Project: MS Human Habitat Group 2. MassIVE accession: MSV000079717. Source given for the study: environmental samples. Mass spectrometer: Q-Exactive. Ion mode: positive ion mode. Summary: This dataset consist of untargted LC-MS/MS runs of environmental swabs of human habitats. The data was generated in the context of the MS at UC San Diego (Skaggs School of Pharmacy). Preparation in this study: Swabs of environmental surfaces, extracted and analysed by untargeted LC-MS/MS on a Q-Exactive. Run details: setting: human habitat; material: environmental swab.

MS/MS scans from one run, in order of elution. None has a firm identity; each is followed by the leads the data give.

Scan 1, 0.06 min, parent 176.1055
very strong | 135.0792 [C7H12NaO+]	176.1056 [C9H15NNaO+ (precursor)]
strong | 82.0531	94.0530	95.0609	134.0713
medium | 83.0617	86.0251	88.0221	93.0462	108.0686	120.0571	136.0848	149.0970	153.0917	161.0841
weak | 87.0452	147.0814
What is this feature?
Tentative composition C9H15NNaO+. This ion alone may not settle the call. Estimated probability 0.61.

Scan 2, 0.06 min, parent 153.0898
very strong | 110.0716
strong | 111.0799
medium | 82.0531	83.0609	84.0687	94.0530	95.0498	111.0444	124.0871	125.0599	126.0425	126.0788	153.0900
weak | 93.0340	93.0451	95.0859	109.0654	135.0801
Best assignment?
C9H13O2+; most likely C9H12O2 as [M+H]+. No structure assigned.

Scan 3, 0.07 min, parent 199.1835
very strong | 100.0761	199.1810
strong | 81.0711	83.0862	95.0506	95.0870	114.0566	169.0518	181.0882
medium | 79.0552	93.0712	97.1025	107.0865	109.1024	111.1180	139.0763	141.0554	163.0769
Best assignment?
Not annotated.

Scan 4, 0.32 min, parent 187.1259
very strong | 88.0221 [C3H6NS+]
strong | 187.1263 [C9H19N2S+ (precursor)]
medium | 83.0868
weak | 95.0513	96.0606	99.0450	99.0820	119.1473	142.0692 [C7H12NS+]
What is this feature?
[M+H]+ of C9H18N2S, probably 3-cyclohexyl-1,1-dimethylthiourea, CN(C)C(=S)NC1CCCCC1. Estimated probability 0.74.
Chance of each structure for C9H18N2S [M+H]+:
3-cyclohexyl-1,1-dimethylthiourea, CN(C)C(=S)NC1CCCCC1 0.74
none of these 0.26

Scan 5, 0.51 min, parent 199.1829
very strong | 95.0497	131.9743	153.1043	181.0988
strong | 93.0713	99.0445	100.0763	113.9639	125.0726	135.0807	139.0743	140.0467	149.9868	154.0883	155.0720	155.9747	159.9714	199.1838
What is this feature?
Low-mass fragments fit 100.0763 C5H10NO+.

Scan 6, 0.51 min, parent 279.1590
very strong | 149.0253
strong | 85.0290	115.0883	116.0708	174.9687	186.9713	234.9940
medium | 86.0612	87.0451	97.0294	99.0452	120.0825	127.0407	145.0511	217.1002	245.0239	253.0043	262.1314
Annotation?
Low-mass fragments fit 145.0511 C7H5N4+, 116.0708 C5H10NO2+, 85.0290 C4H5O2+.

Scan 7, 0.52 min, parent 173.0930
very strong | 112.0760 [C6H10NO+]
strong | 149.9404
medium | 84.0813 [C5H10N+]	90.9037	95.0496 [C6H7O+]	113.0792	114.0916 [C6H12NO+]	130.0864 [C6H12NO2+]	131.9298	151.9375
weak | 84.9601	99.0444 [C5H7O2+]	100.0762	113.0600 [C6H9O2+]	128.1069	131.1181	133.9269	138.0549
What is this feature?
C7H13N2O3+; most likely C7H12N2O3 as [M+H]+. No structure assigned. Estimated probability 0.86.

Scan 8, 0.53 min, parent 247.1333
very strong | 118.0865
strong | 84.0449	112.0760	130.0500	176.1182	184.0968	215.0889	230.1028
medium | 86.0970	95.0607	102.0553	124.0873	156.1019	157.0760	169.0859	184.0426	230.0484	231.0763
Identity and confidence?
Precursor loses C6H6 to 169.0859. Low-mass fragments fit 112.0760 C6H10NO+, 95.0607 C5H7N2+, 86.0970 C5H12N+, 84.0449 C4H6NO+. Commonly read as 84.0449 (glutamate or glutamine fragment), though other structures fit.

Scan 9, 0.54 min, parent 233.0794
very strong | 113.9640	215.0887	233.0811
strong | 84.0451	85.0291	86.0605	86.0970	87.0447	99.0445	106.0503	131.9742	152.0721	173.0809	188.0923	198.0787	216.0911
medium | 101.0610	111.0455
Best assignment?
Low-mass fragments fit 99.0445 C5H7O2+, 87.0447 C4H7O2+, 86.0970 C5H12N+, 86.0605 C4H8NO+, 85.0291 C4H5O2+, 84.0451 C4H6NO+. Commonly read as 86.0970 (leucine or isoleucine immonium), 84.0451 (glutamate or glutamine fragment), though other structures fit.

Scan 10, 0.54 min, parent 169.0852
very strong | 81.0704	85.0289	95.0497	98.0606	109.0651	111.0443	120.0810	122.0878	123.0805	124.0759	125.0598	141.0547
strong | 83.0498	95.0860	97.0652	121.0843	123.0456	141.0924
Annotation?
Precursor loses C2H4 to 141.0547, CH2O2 to 123.0805, C2H4O2 to 109.0651, C2H2O3 to 95.0860. Low-mass fragments fit 124.0759 C7H10NO+, 120.0810 C8H10N+, 111.0443 C6H7O2+, 109.0651 C7H9O+, 98.0606 C5H8NO+, 97.0652 C6H9O+, 95.0860 C7H11+, 95.0497 C6H7O+, 85.0289 C4H5O2+, 83.0498 C5H7O+, 81.0704 C6H9+. Commonly read as 120.0810 (phenylalanine immonium), though other structures fit.

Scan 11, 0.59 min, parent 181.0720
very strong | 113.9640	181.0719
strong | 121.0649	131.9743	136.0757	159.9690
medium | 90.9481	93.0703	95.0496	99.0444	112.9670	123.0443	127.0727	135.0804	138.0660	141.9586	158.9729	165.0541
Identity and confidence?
Tentative composition C7H9N4O2+.

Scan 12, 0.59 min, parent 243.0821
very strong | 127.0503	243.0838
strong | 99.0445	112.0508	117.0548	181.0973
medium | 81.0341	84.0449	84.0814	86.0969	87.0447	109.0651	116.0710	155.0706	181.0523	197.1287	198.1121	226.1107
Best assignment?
Low-mass fragments fit 155.0706 C8H11O3+, 117.0548 C5H9O3+, 116.0710 C5H10NO2+, 109.0651 C7H9O+, 99.0445 C5H7O2+, 87.0447 C4H7O2+, 86.0969 C5H12N+, 84.0814 C5H10N+, 84.0449 C4H6NO+, 81.0341 C5H5O+. Commonly read as 86.0969 (leucine or isoleucine immonium), though other structures fit.

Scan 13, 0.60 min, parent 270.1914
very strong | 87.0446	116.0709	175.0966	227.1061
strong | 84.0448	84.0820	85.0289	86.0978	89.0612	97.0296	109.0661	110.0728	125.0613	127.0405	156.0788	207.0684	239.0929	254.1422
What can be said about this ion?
Tentative composition C11H28NO6+. A better scan would help confirm this.

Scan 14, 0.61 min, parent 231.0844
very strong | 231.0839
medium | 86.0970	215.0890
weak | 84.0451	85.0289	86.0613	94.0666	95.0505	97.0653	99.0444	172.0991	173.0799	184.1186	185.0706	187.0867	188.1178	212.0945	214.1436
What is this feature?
Low-mass fragments fit 84.0451 C4H6NO+. Commonly read as 84.0451 (glutamate or glutamine fragment), though other structures fit.

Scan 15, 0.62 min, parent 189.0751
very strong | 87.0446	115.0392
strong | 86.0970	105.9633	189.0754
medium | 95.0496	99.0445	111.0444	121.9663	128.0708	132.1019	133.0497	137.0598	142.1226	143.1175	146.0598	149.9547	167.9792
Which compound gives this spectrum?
Low-mass fragments fit 128.0708 C6H10NO2+, 115.0392 C5H7O3+, 111.0444 C6H7O2+, 99.0445 C5H7O2+, 95.0496 C6H7O+, 87.0446 C4H7O2+.

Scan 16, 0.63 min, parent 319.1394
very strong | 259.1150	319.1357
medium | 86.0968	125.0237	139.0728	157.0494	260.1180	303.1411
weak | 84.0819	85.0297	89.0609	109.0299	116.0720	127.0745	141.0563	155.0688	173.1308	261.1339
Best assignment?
Low-mass fragments fit 125.0237 C6H5O3+, 86.0968 C5H12N+.

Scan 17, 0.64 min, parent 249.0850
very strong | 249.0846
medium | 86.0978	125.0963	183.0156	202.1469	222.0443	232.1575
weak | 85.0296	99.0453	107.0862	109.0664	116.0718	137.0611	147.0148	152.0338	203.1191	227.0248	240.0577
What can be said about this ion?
Ion formula C10H14N2NaO4+; adduct and structure open. This ion alone may not settle the call.

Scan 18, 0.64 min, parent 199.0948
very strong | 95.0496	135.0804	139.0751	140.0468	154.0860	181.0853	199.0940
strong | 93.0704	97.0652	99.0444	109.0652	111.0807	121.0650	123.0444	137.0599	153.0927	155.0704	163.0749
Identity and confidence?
Precursor loses H2O to 181.0853, 2 H2O to 163.0749. Low-mass fragments fit 123.0444 C7H7O2+, 121.0650 C8H9O+.

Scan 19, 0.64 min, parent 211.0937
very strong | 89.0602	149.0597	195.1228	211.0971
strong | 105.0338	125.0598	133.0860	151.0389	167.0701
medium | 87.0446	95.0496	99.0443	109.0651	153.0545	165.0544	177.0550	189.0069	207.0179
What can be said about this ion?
Low-mass fragments fit 99.0443 C5H7O2+, 89.0602 C4H9O2+, 87.0446 C4H7O2+. Commonly read as 89.0602 (polyethylene glycol unit), though other structures fit.

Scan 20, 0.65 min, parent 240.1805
very strong | 89.0602 [C4H9O2+]	195.1227 [C8H19O5+]
strong | 133.0860
medium | 107.0706 [C4H11O3+ from *OCCOCCO]	151.0964 [C6H15O4+ from *OCCOCCOCCO]	177.1121 [C8H17O4+]	196.1259
weak | 90.0635	134.0889	138.9843	154.9788	156.9945	172.9896	175.0051	198.0210	217.9977	218.9949	240.1802 [C10H26NO5+ (precursor)]
What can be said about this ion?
[M+NH4]+ of C10H22O5, probably 3,6,9,12-Tetraoxatetradecan-1-ol, CCOCCOCCOCCOCCO. Estimated probability 0.73.
Chance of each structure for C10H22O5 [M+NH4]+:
3,6,9,12-Tetraoxatetradecan-1-ol, CCOCCOCCOCCOCCO 0.73
none of these 0.27

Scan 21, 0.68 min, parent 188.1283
very strong | 86.0969 [C5H12N+]	132.1019 [C6H14NO2+]	142.1226 [C8H16NO+]	143.1176	146.0600
strong | 81.0705 [C6H9+]	87.0446 [C4H7O2+]	115.0393 [C5H7O3+]	118.0654 [C8H8N+]	121.9662	128.0706 [C6H10NO2+]	144.0825
medium | 95.0496 [C6H7O+]	111.0445 [C6H7O2+]	125.0598 [C7H9O2+]	141.0908 [C8H13O2+]	147.0636	188.1286 [C9H18NO3+ (precursor)]
Which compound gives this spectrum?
C9H18NO3+; most likely C9H17NO3 as [M+H]+. No structure assigned. Estimated probability 0.83.
Chance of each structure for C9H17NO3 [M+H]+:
4-methyl-2-(propanoylamino)pentanoic acid, CCC(=O)NC(CC(C)C)C(=O)O 0.14
2-(propanoylamino)hexanoic acid, CCCCC(NC(=O)CC)C(=O)O 0.03
none of these 0.83

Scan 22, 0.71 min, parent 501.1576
very strong | 501.1573 [C20H30NaO13+ (precursor)]
medium | 317.0836 [C11H18NaO9+]
weak | 84.0453	137.0606 [C8H9O2+]	140.0702	142.0087	203.0243	206.0577 [C11H10O4+•]	207.8291	229.8448	318.0948	327.1133	359.6542	369.1207	444.5049
Identity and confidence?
C20H30NaO13+; most likely C20H30O13 as [M+Na]+. No structure assigned. A better scan would help confirm this. Estimated probability 0.90.

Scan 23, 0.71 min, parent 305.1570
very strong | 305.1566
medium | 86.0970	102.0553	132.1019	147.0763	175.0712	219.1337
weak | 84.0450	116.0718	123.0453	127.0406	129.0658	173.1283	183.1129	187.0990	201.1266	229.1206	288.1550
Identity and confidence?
Low-mass fragments fit 147.0763 C5H11N2O3+, 129.0658 C5H9N2O2+, 102.0553 C4H8NO2+, 86.0970 C5H12N+, 84.0450 C4H6NO+. Commonly read as 86.0970 (leucine or isoleucine immonium), though other structures fit. Tentative formulas, best first: C10H21N6O5+ 0.13.

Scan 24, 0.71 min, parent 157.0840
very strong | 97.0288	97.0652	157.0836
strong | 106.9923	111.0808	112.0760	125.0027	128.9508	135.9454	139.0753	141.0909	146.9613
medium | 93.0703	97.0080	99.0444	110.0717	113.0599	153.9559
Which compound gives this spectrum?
Tentative composition C6H14NaO3+. This spectrum alone may not be enough to confirm it. Some main peaks are unassigned, so the spectrum may be mixed.

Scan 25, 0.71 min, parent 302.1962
very strong | 102.0917 [C5H12NO+]	302.1956 [C15H28NO5+ (precursor)]
strong | 123.1170 [C9H15+]	137.0598 [C8H9O2+]	151.0389 [C8H7O3+]
medium | 81.0704 [C6H9+]	86.0970 [C5H12N+]	103.0952	116.0707 [C5H10NO2+]	123.0442 [C7H7O2+]	139.0393 [C7H7O3+]	203.0227
weak | 84.0820	89.0609	124.1215	147.0456	181.0512	200.1059
Identity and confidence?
[M+H]+ of C15H27NO5; best candidate, uncertain: CC1(C)CC(OC(=O)CCC(=O)O)CC(C)(C)N1CCO. Estimated probability 0.70.
Chance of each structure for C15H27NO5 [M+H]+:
CC1(C)CC(OC(=O)CCC(=O)O)CC(C)(C)N1CCO 0.70
none of these 0.30
